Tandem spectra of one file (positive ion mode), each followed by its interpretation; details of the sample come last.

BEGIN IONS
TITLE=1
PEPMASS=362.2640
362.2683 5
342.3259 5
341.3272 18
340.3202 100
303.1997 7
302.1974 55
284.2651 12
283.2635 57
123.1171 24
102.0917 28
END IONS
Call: Small ions: 123.1171 C9H15+, 102.0917 C5H12NO+. Retention time: 5.3 min.

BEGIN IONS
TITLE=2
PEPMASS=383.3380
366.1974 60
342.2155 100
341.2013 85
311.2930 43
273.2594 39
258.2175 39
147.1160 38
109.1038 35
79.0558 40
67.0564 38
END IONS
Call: Unknown. Retention time: 5.3 min.

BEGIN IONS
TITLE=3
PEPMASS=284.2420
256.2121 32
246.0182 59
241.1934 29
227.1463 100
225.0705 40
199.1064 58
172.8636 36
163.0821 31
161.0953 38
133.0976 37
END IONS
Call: Not annotated. Retention time: 5.3 min.

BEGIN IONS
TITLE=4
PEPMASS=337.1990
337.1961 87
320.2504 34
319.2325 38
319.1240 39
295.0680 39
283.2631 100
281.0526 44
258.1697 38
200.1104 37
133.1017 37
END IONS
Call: Small ions: 133.1017 C10H13+. Retention time: 5.3 min.

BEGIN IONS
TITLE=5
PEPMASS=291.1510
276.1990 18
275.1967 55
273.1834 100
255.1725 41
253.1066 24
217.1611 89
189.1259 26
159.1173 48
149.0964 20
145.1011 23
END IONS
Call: Small ions: 159.1173 C12H15+, 149.0964 C10H13O+, 145.1011 C11H13+. Retention time: 5.3 min.

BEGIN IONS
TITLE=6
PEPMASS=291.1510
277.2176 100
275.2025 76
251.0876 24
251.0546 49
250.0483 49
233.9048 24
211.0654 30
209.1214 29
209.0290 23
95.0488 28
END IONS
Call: Not annotated. Retention time: 5.3 min.

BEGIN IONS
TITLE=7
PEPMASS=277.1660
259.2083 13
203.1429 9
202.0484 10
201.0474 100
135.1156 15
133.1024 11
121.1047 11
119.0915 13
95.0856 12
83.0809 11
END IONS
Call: Small ions: 95.0856 C7H11+. Retention time: 5.4 min.

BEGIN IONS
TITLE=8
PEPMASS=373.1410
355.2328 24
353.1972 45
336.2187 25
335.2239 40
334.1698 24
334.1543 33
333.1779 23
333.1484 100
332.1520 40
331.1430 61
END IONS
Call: Tentative composition C22H22NaO4+. Retention time: 5.5 min.

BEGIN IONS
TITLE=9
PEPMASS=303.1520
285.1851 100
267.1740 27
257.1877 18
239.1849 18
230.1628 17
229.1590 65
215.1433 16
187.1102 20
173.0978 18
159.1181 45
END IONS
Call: No annotation. Retention time: 5.5 min.

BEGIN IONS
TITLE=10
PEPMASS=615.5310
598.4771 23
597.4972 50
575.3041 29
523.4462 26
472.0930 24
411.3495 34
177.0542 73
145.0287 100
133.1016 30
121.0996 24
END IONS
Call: Small ions: 133.1016 C10H13+. Retention time: 5.5 min.

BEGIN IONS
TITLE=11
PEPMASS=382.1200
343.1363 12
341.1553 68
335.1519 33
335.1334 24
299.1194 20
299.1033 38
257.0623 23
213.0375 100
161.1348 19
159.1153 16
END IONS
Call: No annotation. Retention time: 5.5 min.

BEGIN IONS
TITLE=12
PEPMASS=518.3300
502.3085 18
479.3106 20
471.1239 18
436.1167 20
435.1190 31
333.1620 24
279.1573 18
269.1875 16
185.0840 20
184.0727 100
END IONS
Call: No annotation. Retention time: 5.5 min.

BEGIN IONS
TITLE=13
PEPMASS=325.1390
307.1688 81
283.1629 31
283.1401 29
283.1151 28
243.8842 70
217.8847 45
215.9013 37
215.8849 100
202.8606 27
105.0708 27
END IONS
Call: Small ions: 105.0708 C8H9+. Retention time: 5.5 min.

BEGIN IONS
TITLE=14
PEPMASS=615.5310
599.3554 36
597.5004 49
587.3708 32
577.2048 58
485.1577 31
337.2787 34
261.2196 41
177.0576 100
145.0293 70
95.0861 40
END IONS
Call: Small ions: 95.0861 C7H11+. Retention time: 5.5 min.

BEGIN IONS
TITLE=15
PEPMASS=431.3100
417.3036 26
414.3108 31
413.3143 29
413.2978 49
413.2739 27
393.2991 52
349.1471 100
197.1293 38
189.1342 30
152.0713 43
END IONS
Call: Small ions: 152.0713 C8H10NO2+. Retention time: 5.6 min.

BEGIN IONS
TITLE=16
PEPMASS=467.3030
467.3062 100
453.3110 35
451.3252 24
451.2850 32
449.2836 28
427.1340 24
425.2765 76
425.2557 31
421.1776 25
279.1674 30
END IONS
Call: Neutral losses: C3H6 to 425.2557. Retention time: 5.6 min.

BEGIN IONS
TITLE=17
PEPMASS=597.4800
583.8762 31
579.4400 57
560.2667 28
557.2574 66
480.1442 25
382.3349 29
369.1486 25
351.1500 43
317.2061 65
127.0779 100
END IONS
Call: No confident match or formula. Retention time: 5.6 min.

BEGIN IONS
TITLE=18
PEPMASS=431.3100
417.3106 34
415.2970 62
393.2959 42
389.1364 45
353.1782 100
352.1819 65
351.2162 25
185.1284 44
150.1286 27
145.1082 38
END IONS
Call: Small ions: 150.1286 C10H16N+, 145.1082 C5H13N4O+. Retention time: 5.6 min.

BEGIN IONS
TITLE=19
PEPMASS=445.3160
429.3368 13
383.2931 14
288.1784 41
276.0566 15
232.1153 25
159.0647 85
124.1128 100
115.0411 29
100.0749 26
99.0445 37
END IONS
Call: Small ions: 124.1128 C8H14N+, 99.0445 C5H7O2+. Retention time: 5.6 min.

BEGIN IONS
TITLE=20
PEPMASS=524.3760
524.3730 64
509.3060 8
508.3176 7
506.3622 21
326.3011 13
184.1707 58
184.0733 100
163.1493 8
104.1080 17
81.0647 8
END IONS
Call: Small ions: 104.1080 C5H14NO+. Commonly read as 104.1080 (choline), though other structures fit. Retention time: 5.6 min.

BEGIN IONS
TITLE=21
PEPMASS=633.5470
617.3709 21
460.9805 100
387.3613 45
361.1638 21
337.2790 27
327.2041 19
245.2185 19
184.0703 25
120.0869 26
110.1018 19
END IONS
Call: Tentative composition C40H73O5+. A better scan would help confirm this. Much of the strong signal is not assigned to this ion. Retention time: 5.6 min.

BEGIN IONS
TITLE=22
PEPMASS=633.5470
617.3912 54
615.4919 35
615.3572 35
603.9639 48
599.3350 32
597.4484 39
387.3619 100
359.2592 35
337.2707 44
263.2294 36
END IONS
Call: Tentative composition C40H73O5+. A better scan would help confirm this. Retention time: 5.6 min.

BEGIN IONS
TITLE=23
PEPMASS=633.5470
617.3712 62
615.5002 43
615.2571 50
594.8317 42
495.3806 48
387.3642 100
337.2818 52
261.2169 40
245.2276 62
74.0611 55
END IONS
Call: Tentative composition C40H73O5+. Retention time: 5.6 min.

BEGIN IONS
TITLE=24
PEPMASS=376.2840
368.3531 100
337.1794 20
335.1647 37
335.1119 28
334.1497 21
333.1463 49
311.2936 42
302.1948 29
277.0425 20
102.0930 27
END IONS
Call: Unknown. Retention time: 5.7 min.

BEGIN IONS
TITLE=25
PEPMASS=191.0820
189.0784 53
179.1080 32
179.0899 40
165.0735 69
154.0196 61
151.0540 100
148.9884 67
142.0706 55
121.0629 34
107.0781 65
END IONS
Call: No annotation. Retention time: 5.7 min.

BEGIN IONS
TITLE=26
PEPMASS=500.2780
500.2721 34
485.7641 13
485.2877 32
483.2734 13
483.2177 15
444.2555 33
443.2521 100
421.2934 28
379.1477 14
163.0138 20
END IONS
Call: Tentative composition C28H34N7O2+. Retention time: 5.7 min.

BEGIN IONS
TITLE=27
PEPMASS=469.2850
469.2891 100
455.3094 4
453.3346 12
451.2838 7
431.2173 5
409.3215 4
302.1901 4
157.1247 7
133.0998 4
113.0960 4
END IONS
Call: Not annotated. Retention time: 5.7 min.

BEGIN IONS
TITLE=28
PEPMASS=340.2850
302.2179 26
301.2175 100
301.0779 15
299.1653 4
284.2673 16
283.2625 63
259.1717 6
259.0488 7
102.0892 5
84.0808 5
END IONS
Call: Tentative composition C20H38NO3+. Retention time: 5.7 min.

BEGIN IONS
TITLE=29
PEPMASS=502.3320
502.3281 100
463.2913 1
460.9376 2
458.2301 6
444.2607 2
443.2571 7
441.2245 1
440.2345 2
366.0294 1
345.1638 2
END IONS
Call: Tentative composition C26H49NO6P+. A better scan would help confirm this. Retention time: 5.7 min.

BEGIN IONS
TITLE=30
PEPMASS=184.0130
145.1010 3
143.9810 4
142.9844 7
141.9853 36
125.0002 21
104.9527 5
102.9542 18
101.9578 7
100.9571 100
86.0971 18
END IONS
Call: Reads as inorganic or metal-containing ion. Retention time: 5.7 min.

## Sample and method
Sample origin: Lecanicillium psalliotae
Acquired on: Xevo TQ MS
Run details: strain: H35; medium: brown rice
Study: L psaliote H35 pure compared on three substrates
